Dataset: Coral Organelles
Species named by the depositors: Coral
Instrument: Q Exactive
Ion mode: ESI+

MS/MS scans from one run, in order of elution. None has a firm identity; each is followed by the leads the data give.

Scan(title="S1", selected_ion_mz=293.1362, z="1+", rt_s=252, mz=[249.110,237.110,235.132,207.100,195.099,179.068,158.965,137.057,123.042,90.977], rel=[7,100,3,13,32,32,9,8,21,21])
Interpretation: Tentative composition C14H22NaO5+. (p = 0.68).
Peak formulas, by exact mass: 249.110 = C12H18NaO4+ (C2H4O lost); 237.110 = C11H18NaO4+ (C3H4O lost); 207.100 = C10H16NaO3+ (C4H6O2 lost); 195.099 = C9H16NaO3+ (C5H6O2 lost); 179.068 = C8H12NaO3+; 137.057 = C6H10NaO2+

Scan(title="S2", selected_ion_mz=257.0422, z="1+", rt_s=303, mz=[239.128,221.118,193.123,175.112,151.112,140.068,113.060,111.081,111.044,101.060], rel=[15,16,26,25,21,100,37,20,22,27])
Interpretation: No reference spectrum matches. No formula scored well. Fragments with one fitting formula: 113.060 C6H9O2+, 111.044 C6H7O2+, 101.060 C5H9O2+.

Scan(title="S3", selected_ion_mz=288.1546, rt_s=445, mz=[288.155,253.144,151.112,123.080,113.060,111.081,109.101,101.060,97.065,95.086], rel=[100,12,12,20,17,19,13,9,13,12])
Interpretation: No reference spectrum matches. No formula scored well. Fragments with one fitting formula: 113.060 C6H9O2+, 111.081 C7H11O+, 109.101 C8H13+, 101.060 C5H9O2+, 97.065 C6H9O+, 95.086 C7H11+.

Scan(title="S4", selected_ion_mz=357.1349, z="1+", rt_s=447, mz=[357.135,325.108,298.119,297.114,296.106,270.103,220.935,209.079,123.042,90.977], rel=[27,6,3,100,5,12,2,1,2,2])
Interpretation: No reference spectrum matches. Formula candidates: C21H17N4O2+ (73% of fragment height). If right, neutral C21H16N4O2, [M+H]+. Assuming C21H17N4O2+: main product ions: 325.108 C20H13N4O+, 297.114 C19H13N4+, 270.103 C18H12N3+. Losses from the precursor: C2H4O2 to 297.114.

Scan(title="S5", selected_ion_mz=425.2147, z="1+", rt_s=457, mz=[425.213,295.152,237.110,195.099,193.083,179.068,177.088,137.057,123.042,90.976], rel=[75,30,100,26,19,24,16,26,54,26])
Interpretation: C20H34NaO8+; most likely C20H34O8 as [M+Na]+. No structure assigned. (p = 0.89).
Peak formulas, by exact mass: 425.213 = precursor; 295.152 = C14H24NaO5+; 237.110 = C11H18NaO4+; 195.099 = C9H16NaO3+; 193.083 = C9H14NaO3+; 179.068 = C8H12NaO3+; 177.088 = C9H14NaO2+; 137.057 = C6H10NaO2+

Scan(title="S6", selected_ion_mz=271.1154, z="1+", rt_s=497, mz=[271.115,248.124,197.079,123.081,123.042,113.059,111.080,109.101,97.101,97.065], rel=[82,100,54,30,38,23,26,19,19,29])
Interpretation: C11H20NaO6+; most likely C11H20O6 as [M+Na]+. No structure assigned. (p = 0.75).
Peak formulas, by exact mass: 271.115 = precursor; 197.079 = C8H14NaO4+ (C3H6O2 lost); 113.059 = C6H9O2+; 111.080 = C7H11O+; 109.101 = C8H13+; 97.101 = C7H13+; 97.065 = C6H9O+

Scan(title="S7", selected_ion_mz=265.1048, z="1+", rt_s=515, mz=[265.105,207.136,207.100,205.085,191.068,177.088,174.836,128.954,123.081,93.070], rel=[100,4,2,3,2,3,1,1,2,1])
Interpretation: Tentative composition C12H18NaO5+.

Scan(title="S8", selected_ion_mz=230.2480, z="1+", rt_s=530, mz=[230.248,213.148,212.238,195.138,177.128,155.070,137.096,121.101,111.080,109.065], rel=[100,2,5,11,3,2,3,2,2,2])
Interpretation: Tentative composition C14H32NO+.

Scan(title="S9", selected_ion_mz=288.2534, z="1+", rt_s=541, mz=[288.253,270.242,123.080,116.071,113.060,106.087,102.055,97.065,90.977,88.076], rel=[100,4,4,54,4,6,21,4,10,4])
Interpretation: [M+H]+ of C16H33NO3; a weak lead is 2-(dodecylamino)-3-hydroxybutanoic acid, CCCCCCCCCCCCNC(C(=O)O)C(C)O or something close to it. (p = 0.50).
Ranked candidates for C16H33NO3 [M+H]+: 2-(dodecylamino)-3-hydroxybutanoic acid, CCCCCCCCCCCCNC(C(=O)O)C(C)O, p=41%; CCCCCCCCCCCCCNC(CO)C(=O)O, p=4%; not listed, p=55%
Peak formulas, by exact mass: 288.253 = precursor; 270.242 = C16H32NO2+ (H2O lost); 116.071 = C5H10NO2+; 113.060 = C6H9O2+; 106.087 = C4H12NO2+; 102.055 = C4H8NO2+; 97.065 = C6H9O+; 88.076 = C4H10NO+

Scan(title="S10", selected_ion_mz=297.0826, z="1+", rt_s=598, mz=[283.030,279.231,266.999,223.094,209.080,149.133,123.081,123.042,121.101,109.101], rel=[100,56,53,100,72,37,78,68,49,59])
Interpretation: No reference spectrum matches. No formula scored well.

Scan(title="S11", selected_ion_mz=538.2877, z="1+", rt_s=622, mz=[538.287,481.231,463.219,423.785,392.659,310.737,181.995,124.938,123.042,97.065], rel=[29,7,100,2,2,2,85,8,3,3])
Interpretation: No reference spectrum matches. No formula scored well.

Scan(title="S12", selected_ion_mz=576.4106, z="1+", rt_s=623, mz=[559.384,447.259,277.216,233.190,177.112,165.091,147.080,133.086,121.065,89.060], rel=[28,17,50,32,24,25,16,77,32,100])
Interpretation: Tentatively Anapoe-X-114, CC(C)(C)CC(C)(C)c1ccc(OCCOCCOCCOCCOCCOCCOCCOCCO)cc1 (C30H54O9, [M+NH4]+). (p = 0.53).
Ranked candidates for C30H54O9 [M+NH4]+: Anapoe-X-114, CC(C)(C)CC(C)(C)c1ccc(OCCOCCOCCOCCOCCOCCOCCOCCO)cc1, p=53%; CCCCCCCCc1ccc(OCCOCCOCCOCCOCCOCCOCCOCCO)cc1, p=11%; not listed, p=36%
Peak formulas, by exact mass: 559.384 = C30H55O9+ (NH3 lost); 447.259 = C22H39O9+; 277.216 = C18H29O2+; 233.190 = C16H25O+; 177.112 = C8H17O4+; 165.091 = C10H13O2+; 147.080 = C10H11O+; 133.086 = C6H13O3+; 121.065 = C8H9O+; 89.060 = C4H9O2+

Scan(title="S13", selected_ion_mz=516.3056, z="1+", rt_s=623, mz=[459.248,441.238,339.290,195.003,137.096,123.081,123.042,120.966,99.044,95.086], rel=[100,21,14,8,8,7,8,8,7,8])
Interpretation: Likely the lipid LPE 19:1 (C24H48NO7P, [M+Na]+). (p = 0.88).
Peak formulas, by exact mass: 459.248 = C21H41NaO7P+ (C3H7N lost); 441.238 = C21H39NaO6P+ (C3H9NO lost); 339.290 = C21H39O3+; 195.003 = C3H9NaO6P+; 137.096 = C9H13O+; 99.044 = C5H7O2+; 95.086 = C7H11+

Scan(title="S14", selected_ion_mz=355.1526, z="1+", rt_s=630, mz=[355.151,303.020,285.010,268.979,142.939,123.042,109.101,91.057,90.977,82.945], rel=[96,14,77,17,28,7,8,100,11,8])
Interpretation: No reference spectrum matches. No formula scored well. Fragments with one fitting formula: 109.101 C8H13+.

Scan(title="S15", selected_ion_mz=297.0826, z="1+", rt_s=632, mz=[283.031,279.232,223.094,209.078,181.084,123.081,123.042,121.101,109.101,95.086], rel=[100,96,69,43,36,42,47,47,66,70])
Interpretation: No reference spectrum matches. No formula scored well. Fragments with one fitting formula: 95.086 C7H11+.

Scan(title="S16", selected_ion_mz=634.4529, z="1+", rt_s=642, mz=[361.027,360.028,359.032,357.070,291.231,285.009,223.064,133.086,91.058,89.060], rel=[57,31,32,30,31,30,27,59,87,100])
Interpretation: Composition C33H64NO10+; not identified further. A better scan would help confirm this.

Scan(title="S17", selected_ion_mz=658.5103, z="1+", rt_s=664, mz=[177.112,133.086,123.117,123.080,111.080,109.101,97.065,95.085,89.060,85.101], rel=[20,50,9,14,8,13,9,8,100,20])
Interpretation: Tentative composition C33H72NO11+. (p = 0.56).
Ranked candidates for C33H68O11 [M+NH4]+: C13-Alcohol-10-ethoxylate, CCCCCCCCCCCCCOCCOCCOCCOCCOCCOCCOCCOCCOCCOCCO, p=25%; CC(C)CCCCCCCCCCOCCOCCOCCOCCOCCOCCOCCOCCOCCOCCO, p=3%; not listed, p=72%
Peak formulas, by exact mass: 177.112 = C8H17O4+; 133.086 = C6H13O3+; 123.117 = C9H15+; 111.080 = C7H11O+; 109.101 = C8H13+; 97.065 = C6H9O+; 95.085 = C7H11+; 89.060 = C4H9O2+; 85.101 = C6H13+

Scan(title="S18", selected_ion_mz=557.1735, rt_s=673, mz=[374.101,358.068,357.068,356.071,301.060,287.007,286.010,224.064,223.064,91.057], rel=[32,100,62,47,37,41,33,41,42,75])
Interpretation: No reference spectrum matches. No formula scored well.

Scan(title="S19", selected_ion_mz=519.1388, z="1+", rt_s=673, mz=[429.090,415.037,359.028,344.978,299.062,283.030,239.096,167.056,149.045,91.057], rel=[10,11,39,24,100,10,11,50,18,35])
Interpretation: Likely siloxane background ion. (p = 0.95)

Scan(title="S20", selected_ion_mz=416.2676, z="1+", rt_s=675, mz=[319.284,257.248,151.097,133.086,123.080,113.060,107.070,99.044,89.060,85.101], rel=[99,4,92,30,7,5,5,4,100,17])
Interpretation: [M+NH4]+ of C18H38O7S; a weak lead is 2-[2-(2-dodecoxyethoxy)ethoxy]ethyl hydrogen sulfate, CCCCCCCCCCCCOCCOCCOCCOS(=O)(=O)O or something close to it. Likely class: Organic sulfuric acids and derivatives. (p = 0.69).
Ranked candidates for C18H38O7S [M+NH4]+: 2-[2-(2-dodecoxyethoxy)ethoxy]ethyl hydrogen sulfate, CCCCCCCCCCCCOCCOCCOCCOS(=O)(=O)O, p=69%; not listed, p=31%
Peak formulas, by exact mass: 319.284 = C18H39O4+ (H3NO3S lost); 257.248 = C16H33O2+; 151.097 = C6H15O4+; 133.086 = C6H13O3+; 113.060 = C6H9O2+; 107.070 = C4H11O3+; 99.044 = C5H7O2+; 89.060 = C4H9O2+; 85.101 = C6H13+

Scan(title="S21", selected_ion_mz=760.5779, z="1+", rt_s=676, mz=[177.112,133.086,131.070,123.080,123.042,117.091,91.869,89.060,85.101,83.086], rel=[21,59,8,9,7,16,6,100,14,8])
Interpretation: [M+NH4]+ of C38H78O13; a weak lead is CCCCCCCCCCCCCCOCCOCCOCCOCCOCCOCCOCCOCCOCCOCCOCCOCCO or something close to it. (p = 0.61).
Ranked candidates for C38H78O13 [M+NH4]+: CCCCCCCCCCCCCCOCCOCCOCCOCCOCCOCCOCCOCCOCCOCCOCCOCCO, p=61%; not listed, p=39%
Peak formulas, by exact mass: 177.112 = C8H17O4+; 133.086 = C6H13O3+; 131.070 = C6H11O3+; 117.091 = C6H13O2+; 89.060 = C4H9O2+; 85.101 = C6H13+; 83.086 = C6H11+

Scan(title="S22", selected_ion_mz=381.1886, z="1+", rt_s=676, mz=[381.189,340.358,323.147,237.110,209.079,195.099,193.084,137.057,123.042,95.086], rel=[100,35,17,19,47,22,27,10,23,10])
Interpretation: C18H30NaO7+; most likely C18H30O7 as [M+Na]+. No structure assigned. (p = 0.90).
Peak formulas, by exact mass: 381.189 = precursor; 323.147 = C15H24NaO6+ (C3H6O lost); 237.110 = C11H18NaO4+; 209.079 = C9H14NaO4+; 195.099 = C9H16NaO3+; 193.084 = C9H14NaO3+; 137.057 = C6H10NaO2+; 95.086 = C7H11+

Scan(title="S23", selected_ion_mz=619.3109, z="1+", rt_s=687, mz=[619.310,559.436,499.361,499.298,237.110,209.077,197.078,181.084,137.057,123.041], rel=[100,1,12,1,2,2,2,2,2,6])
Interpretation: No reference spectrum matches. No formula scored well.

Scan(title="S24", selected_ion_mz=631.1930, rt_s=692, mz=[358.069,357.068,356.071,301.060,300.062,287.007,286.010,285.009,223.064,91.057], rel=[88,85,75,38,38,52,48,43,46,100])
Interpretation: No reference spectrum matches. No formula scored well.

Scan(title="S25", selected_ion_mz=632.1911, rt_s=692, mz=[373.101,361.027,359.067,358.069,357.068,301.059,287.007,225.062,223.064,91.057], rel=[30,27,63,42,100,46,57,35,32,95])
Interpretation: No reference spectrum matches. No formula scored well.

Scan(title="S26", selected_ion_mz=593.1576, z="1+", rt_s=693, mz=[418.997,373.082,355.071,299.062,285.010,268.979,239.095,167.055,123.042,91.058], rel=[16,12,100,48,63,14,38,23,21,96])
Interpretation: Likely siloxane background ion. (p = 0.95)

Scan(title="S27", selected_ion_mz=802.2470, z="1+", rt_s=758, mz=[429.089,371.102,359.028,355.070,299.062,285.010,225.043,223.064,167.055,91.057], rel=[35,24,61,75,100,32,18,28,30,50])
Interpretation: Likely siloxane background ion. (p = 0.95)

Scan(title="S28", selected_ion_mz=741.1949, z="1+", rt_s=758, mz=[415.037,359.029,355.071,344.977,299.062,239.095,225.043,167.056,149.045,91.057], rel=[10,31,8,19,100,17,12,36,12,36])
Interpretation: Likely siloxane background ion. (p = 0.95)
